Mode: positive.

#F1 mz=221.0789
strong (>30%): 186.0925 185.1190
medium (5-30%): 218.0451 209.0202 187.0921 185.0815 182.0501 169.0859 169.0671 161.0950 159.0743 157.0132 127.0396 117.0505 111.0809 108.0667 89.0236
Low-mass fragments fit 111.0809 C7H11O+, 89.0236 C3H5O3+. tR 1.0 min.

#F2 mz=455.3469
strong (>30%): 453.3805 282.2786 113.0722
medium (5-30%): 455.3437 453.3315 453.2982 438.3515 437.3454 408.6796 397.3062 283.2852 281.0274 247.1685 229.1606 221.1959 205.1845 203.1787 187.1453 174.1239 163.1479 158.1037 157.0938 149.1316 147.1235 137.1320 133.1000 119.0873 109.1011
Low-mass fragments fit 163.1479 C12H19+, 149.1316 C11H17+, 147.1235 C5H15N4O+, 137.1320 C10H17+, 109.1011 C8H13+. tR 5.8 min.

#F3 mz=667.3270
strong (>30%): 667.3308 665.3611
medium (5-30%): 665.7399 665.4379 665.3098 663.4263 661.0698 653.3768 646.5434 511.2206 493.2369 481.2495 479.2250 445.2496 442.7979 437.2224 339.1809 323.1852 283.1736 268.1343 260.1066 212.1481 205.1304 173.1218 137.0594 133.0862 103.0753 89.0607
Low-mass fragments fit 133.0862 C6H13O3+, 103.0753 C5H11O2+. tR 5.0 min.

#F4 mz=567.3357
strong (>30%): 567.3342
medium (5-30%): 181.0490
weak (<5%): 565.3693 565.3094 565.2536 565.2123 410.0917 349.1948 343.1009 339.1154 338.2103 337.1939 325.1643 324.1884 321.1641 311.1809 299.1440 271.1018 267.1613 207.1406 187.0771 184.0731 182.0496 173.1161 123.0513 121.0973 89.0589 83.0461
Low-mass fragments fit 121.0973 C4H13N2O2+, 89.0589 C4H9O2+. tR 3.2 min.

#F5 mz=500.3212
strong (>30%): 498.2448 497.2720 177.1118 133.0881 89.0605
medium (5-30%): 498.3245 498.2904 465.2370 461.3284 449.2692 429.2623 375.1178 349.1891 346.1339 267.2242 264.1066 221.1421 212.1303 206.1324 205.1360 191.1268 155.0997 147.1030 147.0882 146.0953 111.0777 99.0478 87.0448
Best ion formula, uncertain: C26H46NO8+. tR 3.8 min.

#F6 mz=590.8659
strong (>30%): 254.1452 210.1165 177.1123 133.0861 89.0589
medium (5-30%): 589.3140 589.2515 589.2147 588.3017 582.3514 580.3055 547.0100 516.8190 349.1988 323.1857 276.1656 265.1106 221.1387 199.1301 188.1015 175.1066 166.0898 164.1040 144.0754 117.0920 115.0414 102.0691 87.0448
Low-mass fragments fit 133.0861 C6H13O3+, 89.0589 C4H9O2+. tR 3.5 min.

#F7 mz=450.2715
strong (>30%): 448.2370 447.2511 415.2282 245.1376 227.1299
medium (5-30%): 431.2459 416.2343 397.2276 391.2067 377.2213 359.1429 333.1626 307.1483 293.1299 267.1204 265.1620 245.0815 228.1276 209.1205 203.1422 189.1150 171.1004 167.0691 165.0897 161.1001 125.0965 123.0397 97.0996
The ion is C21H40NO9+. A better scan would help confirm this. tR 4.2 min.

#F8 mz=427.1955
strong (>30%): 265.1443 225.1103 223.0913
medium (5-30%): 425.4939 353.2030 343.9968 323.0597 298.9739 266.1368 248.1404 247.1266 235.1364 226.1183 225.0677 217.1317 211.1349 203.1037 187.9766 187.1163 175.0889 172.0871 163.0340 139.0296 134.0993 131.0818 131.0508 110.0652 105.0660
Best ion formula, uncertain: C20H28N4NaO5+. Confidence 0.57. tR 1.4 min.
Peak assignments: 105.0660 C3H9N2O2+ | 131.0818 C5H11N2O2+ | 163.0340 C4H7N2O5+ | 172.0871 C10H10N3+ | 187.1163 C5H16N4NaO2+ | 203.1037 C11H16NaO2+ | 217.1317 C11H18N2NaO+ | 226.1183 C10H16N3O3+ | 247.1266 C8H20N2NaO5+ loss of C12H8N2 | 248.1404 C16H19NNa+ loss of C4H9N3O5 | 265.1443 C16H17N4+ loss of C4H11NaO5

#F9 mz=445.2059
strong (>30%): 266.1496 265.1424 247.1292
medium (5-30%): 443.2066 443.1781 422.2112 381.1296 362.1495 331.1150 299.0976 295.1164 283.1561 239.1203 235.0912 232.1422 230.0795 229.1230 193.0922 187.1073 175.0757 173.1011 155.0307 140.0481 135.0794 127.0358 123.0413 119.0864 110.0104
Precursor loses C6H12O6 to 265.1424. tR 1.7 min.

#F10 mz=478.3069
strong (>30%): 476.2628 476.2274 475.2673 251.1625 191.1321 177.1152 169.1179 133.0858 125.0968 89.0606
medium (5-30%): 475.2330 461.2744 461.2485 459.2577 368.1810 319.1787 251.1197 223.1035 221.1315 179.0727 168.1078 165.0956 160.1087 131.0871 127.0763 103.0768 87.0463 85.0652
Low-mass fragments fit 133.0858 C6H13O3+, 85.0652 C5H9O+. tR 3.8 min.

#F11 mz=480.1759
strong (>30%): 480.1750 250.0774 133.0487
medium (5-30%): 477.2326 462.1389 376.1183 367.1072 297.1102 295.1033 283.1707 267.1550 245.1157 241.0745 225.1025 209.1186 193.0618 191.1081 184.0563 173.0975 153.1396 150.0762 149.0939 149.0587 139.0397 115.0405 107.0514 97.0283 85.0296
Low-mass fragments fit 97.0283 C5H5O2+. tR 2.4 min.
